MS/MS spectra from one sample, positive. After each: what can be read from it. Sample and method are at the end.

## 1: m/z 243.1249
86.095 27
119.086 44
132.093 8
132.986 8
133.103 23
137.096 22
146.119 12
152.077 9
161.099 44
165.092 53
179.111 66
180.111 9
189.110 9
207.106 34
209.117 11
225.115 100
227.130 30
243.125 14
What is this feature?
Mass differences fit H2O to 225.115. Small ions: 86.095 C5H12N+. Retention 165 s.

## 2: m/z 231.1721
86.097 37 C5H12N+
107.084 11 C8H11+
132.076 8
136.073 12
138.092 10 C8H12NO+ loss of C3H11NO2
156.053 10
157.134 22 C8H17N2O+ loss of C3H6O2
160.134 100 C8H18NO2+ loss of C3H5NO
161.104 11
167.019 12
175.088 9
181.141 9
185.128 11 C9H17N2O2+ loss of C2H6O
186.990 10
187.151 10
194.127 26
229.058 11
231.173 93 C11H23N2O3+ (precursor)
Best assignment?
C11H23N2O3+; most likely C11H22N2O3 as [M+H]+. No structure assigned. Class: Carboxylic acids and derivatives. Confidence 0.86. Retention 165 s.

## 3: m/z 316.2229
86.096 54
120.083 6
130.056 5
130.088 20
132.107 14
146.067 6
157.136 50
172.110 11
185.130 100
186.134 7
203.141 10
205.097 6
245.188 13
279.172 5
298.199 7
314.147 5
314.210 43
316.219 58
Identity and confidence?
Small ions: 157.136 C8H17N2O+, 86.096 C5H12N+. Candidate ion formulas, none certain: C15H30N3O4+ (score 0.19, explains 73%). Retention 166 s.

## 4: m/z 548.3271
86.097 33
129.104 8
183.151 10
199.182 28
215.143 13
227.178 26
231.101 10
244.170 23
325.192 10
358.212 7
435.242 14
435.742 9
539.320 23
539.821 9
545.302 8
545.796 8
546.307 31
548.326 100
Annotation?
Small ions: 86.097 C5H12N+. Retention 167 s.

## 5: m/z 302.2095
84.080 12 C5H10N+
86.097 57 C5H12N+
129.103 8 C6H13N2O+
132.103 16 C6H14NO2+
143.116 100
144.081 9 C10H10N+
157.132 9
159.102 8 C8H15O3+
171.115 66 C8H15N2O2+
172.116 19
265.140 10
278.134 9
283.111 8
284.199 10 C14H26N3O3+ loss of H2O
286.168 12
300.158 17
300.196 9
302.209 23 C14H28N3O4+ (precursor)
Identity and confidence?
Best ion formula, uncertain: C14H28N3O4+. A better scan would help confirm this. Confidence 0.75. Retention 168 s.
Chance of each structure for C14H27N3O4 [M+H]+: Gly-Leu-Leu, CC(C)CC(NC(=O)C(CC(C)C)NC(=O)CN)C(=O)O 0.13 | Gly-Ile-Leu, CCC(C)C(NC(=O)CN)C(=O)NC(CC(C)C)C(=O)O 0.07 | Gly-Leu-Ile, CCC(C)C(NC(=O)C(CC(C)C)NC(=O)CN)C(=O)O 0.05 | Gly-Ile-Ile, CCC(C)C(NC(=O)C(NC(=O)CN)C(C)CC)C(=O)O 0.04 | CC(C)CC(N)C(=O)NCC(=O)NC(CC(C)C)C(=O)O 0.04 | not listed 0.67

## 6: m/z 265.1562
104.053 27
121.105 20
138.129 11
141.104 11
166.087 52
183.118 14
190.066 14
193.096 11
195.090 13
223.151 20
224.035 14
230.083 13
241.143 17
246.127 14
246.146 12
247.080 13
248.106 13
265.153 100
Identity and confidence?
Best ion formula, uncertain: C14H21N2O3+. A better scan would help confirm this. Retention 168 s.

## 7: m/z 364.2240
84.045 43 C4H6NO+
84.081 19 C5H10N+
86.096 100 C5H12N+
102.053 20
120.082 30 C8H10N+
129.105 21
147.114 17 C6H15N2O2+
158.102 22
171.154 29
199.146 43 C10H19N2O2+
203.125 26
226.120 17 C10H16N3O3+
231.121 21
232.141 18
271.156 15
345.227 34
362.194 17
364.225 30 C19H30N3O4+ (precursor)
What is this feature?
C19H30N3O4+; most likely C19H29N3O4 as [M+H]+. No structure assigned. Confidence 0.83. Retention 169 s.

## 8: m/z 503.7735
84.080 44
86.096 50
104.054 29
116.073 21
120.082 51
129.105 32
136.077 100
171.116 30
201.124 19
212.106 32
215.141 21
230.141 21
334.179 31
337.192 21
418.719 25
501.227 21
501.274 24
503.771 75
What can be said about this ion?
Small ions: 86.096 C5H12N+, 84.080 C5H10N+. Retention 170 s.

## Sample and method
Source: Mus musculus
Acquired on: maXis
Preparation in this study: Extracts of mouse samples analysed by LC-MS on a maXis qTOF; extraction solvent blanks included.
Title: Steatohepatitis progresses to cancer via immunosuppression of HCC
Keywords: HCC, NAFLD, NASH
